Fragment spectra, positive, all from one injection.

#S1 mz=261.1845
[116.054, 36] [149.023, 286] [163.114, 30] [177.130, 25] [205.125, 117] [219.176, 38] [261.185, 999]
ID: Ion formula probably C17H25O2+. This scan alone may not settle the call. It comes off at 19 s.

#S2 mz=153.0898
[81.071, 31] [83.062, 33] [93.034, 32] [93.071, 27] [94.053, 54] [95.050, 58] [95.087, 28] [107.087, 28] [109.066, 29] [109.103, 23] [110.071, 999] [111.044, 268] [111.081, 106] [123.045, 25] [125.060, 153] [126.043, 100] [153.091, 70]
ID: C9H13O2+; most likely C9H12O2 as [M+H]+. No structure assigned. It comes off at 21 s.

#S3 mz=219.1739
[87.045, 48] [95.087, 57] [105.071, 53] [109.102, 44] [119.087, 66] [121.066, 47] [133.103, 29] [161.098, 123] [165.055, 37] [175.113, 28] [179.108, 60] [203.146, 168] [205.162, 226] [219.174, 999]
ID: Ion formula C15H23O+; adduct and structure open. It comes off at 22 s.

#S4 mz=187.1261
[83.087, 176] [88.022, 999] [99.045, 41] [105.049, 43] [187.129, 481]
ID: Likely 3-cyclohexyl-1,1-dimethylthiourea, CN(C)C(=S)NC1CCCCC1 (C9H18N2S, [M+H]+). (p = 0.75). It comes off at 23 s.
Chance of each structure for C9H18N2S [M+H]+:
3-cyclohexyl-1,1-dimethylthiourea, CN(C)C(=S)NC1CCCCC1 0.75
none of these 0.25
Peak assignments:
88.022 C3H6NS+ (C6H13N lost)

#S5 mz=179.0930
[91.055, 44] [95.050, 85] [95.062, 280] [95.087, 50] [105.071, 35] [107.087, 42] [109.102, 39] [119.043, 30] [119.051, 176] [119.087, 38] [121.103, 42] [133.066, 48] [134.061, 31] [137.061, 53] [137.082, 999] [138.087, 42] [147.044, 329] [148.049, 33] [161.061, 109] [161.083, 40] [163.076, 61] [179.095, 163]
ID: Ion formula probably C8H11N4O+. This scan alone may not settle the call. (p = 0.78). It comes off at 24 s.
Peak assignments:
95.050 C6H7O+ (C2H4N4 lost)
137.082 C6H9N4+ (C2H2O lost)
147.044 C7H5N3O+•
179.095 precursor

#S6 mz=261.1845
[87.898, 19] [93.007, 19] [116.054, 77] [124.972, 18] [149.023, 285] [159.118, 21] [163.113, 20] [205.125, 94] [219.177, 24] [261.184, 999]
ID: Ion formula probably C17H25O2+. This scan alone may not settle the call. It comes off at 24 s.

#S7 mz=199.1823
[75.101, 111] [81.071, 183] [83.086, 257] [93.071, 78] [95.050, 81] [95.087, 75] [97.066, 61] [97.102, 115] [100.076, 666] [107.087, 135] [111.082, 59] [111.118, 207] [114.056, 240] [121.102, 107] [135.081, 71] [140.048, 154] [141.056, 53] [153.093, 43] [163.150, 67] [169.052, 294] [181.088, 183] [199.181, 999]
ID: Reads as inorganic or metal-containing ion. This scan alone may not settle the call. (p = 0.54). It comes off at 27 s.

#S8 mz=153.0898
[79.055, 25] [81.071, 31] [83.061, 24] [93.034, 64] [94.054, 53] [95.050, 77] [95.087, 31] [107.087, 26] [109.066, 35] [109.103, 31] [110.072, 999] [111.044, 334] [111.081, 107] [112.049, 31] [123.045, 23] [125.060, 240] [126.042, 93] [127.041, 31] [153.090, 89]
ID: C9H13O2+; most likely C9H12O2 as [M+H]+. No structure assigned. It comes off at 27 s.

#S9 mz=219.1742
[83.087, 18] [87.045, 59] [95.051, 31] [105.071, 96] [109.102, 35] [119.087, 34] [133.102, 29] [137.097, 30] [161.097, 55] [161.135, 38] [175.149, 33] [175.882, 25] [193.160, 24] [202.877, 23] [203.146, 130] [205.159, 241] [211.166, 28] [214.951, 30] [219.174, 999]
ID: Ion formula probably C15H23O+. It comes off at 28 s.

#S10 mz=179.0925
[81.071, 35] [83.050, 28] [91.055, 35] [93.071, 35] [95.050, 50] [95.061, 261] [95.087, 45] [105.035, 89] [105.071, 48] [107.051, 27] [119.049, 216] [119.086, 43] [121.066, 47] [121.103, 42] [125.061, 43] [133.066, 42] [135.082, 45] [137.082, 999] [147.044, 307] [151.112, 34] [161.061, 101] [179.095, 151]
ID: Ion formula probably C8H11N4O+. This scan alone may not settle the call. (p = 0.78). It comes off at 29 s.
Peak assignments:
95.061 C5H7N2+ (C3H4N2O lost)
137.082 C6H9N4+ (C2H2O lost)
179.095 precursor

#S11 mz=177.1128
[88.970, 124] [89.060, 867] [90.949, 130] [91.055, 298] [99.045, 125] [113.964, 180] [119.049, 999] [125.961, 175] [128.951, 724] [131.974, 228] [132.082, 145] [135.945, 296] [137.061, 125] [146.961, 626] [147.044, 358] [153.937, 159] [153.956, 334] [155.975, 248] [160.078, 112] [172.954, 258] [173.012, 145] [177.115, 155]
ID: Ion formula probably C8H17O4+. This scan alone may not settle the call. Some main peaks are unassigned, so the spectrum may be mixed. It comes off at 32 s.

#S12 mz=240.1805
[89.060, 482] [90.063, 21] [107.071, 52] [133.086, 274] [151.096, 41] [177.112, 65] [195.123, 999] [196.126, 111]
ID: Likely 3,6,9,12-Tetraoxatetradecan-1-ol, CCOCCOCCOCCOCCO (C10H22O5, [M+NH4]+). Class: Organooxygen compounds. (p = 0.73). It comes off at 33 s.
Chance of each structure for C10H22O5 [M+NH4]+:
3,6,9,12-Tetraoxatetradecan-1-ol, CCOCCOCCOCCOCCO 0.73
none of these 0.27
Peak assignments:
89.060 C4H9O2+ (C6H17NO3 lost)
107.071 C4H11O3+ (C6H15NO2 lost)
151.096 C6H15O4+ (C4H11NO lost)
195.123 C8H19O5+ (C2H7N lost)

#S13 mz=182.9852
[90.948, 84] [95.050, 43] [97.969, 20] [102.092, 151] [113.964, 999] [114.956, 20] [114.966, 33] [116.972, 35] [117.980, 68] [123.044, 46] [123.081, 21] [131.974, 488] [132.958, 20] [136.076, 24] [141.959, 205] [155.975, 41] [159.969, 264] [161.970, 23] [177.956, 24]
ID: Reads as inorganic or metal-containing ion. (p = 0.80). It comes off at 33 s.

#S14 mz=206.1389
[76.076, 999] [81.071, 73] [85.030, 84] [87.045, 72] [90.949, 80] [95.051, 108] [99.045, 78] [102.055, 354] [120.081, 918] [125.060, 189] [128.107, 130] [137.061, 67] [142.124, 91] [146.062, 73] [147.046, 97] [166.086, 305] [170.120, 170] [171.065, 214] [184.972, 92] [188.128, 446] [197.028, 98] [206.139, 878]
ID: Tentatively Dexpanthenol, CC(C)(CO)C(O)C(=O)NCCCO (C9H19NO4, [M+H]+). This scan alone may not settle the call. (p = 0.66). It comes off at 35 s.
Chance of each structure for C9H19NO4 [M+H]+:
Dexpanthenol, CC(C)(CO)C(O)C(=O)NCCCO 0.66
none of these 0.34
Peak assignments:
76.076 C3H10NO+ (C6H10O3 lost)
102.055 C4H8NO2+ (C5H12O2 lost)
120.081 C8H10N+ (CH10O4 lost)
125.060 C7H9O2+ (C2H11NO2 lost)
128.107 C7H14NO+ (C2H6O3 lost)
188.128 C9H18NO3+ (H2O lost)
206.139 precursor

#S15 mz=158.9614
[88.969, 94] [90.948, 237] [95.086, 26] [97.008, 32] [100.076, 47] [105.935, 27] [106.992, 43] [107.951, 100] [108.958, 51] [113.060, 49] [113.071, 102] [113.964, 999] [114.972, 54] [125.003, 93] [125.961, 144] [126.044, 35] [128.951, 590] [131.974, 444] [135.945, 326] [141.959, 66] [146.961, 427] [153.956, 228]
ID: Reads as inorganic or metal-containing ion. (p = 0.80). It comes off at 35 s.

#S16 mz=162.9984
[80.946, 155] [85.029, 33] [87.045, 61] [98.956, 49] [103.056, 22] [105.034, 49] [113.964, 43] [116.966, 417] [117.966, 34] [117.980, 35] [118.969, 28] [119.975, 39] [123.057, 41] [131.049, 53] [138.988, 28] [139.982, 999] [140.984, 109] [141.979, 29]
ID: Reads as inorganic or metal-containing ion. (p = 0.80). It comes off at 35 s.

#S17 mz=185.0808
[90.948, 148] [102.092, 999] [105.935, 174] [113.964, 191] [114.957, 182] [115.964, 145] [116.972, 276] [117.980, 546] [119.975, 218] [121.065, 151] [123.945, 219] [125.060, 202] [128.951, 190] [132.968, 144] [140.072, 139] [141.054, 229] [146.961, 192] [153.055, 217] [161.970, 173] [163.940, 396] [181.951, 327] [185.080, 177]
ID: Ion formula C9H13O4+; adduct and structure open. This scan alone may not settle the call. Some main peaks are unassigned, so the spectrum may be mixed. It comes off at 37 s.

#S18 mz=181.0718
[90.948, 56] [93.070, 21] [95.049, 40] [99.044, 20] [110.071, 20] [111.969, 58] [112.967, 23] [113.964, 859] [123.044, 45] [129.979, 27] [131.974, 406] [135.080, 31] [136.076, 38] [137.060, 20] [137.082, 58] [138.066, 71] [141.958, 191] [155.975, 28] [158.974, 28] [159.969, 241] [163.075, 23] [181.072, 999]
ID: Ion formula probably C7H9N4O2+. Some main peaks are unassigned, so the spectrum may be mixed. It comes off at 38 s.

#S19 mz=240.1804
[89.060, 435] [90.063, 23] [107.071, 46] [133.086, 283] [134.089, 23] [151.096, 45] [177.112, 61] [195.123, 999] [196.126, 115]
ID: Likely 3,6,9,12-Tetraoxatetradecan-1-ol, CCOCCOCCOCCOCCO (C10H22O5, [M+NH4]+). (p = 0.73). It comes off at 38 s.
Chance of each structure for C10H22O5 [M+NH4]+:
3,6,9,12-Tetraoxatetradecan-1-ol, CCOCCOCCOCCOCCO 0.73
none of these 0.27
Peak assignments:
89.060 C4H9O2+ (C6H17NO3 lost)
107.071 C4H11O3+ (C6H15NO2 lost)
151.096 C6H15O4+ (C4H11NO lost)
195.123 C8H19O5+ (C2H7N lost)

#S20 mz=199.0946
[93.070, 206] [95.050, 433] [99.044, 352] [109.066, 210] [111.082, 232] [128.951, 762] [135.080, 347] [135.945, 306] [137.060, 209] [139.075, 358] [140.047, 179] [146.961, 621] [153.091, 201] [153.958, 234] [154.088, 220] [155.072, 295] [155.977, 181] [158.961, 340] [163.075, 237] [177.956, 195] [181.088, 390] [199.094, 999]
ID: Ion formula C8H16NaO4+; adduct and structure open. Another ion of the same compound would help confirm this. Some main peaks are unassigned, so the spectrum may be mixed. It comes off at 38 s.

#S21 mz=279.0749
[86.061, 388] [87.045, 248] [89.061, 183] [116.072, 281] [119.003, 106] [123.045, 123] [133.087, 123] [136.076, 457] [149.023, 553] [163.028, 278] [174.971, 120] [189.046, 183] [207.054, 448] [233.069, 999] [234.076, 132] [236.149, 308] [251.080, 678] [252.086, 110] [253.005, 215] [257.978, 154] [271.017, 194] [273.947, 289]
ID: Mass differences fit CO to 251.080, CH2O2 to 233.069. Fragments with one fitting formula: 136.076 C8H10NO+, 86.061 C4H8NO+. Commonly read as 136.076 (tyrosine immonium), though other structures fit. It comes off at 40 s.

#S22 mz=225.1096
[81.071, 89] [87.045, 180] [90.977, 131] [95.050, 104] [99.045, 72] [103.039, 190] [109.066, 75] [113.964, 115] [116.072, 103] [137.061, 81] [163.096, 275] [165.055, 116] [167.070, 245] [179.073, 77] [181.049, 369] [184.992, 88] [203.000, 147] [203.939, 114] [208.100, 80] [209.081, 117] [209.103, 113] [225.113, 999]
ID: Ion formula probably C12H17O4+. It comes off at 41 s.

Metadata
Listed for the study as a whole: Homo sapiens, environmental samples
Acquired on: Orbitrap (Q-Exactive)
Preparation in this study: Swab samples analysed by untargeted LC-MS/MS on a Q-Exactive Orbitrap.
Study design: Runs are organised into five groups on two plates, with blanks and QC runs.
Material: swab
